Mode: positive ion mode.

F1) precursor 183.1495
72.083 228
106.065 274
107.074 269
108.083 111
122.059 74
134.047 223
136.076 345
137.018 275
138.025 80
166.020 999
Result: Ion formula probably C10H19N2O+. The call may need more than this one scan. Some main peaks are unassigned, so the spectrum may be mixed. RT 215 s.

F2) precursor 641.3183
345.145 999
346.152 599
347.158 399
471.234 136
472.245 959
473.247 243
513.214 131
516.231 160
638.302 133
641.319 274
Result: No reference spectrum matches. No confident formula. RT 247 s.

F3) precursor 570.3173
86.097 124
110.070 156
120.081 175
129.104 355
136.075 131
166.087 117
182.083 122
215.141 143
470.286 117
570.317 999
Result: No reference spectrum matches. No confident formula. Fragments with one fitting formula: 136.075 C8H10NO+, 120.081 C8H10N+. RT 203 s.

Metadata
Species: Homo sapiens
Instrument: maXis
Preparation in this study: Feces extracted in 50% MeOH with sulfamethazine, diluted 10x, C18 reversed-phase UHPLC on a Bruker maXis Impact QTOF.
Extract: 50% methanol
Material: feces
Method: C18 RP-UHPLC, Bruker maXis Impact
Treatment: with buffer
Clinical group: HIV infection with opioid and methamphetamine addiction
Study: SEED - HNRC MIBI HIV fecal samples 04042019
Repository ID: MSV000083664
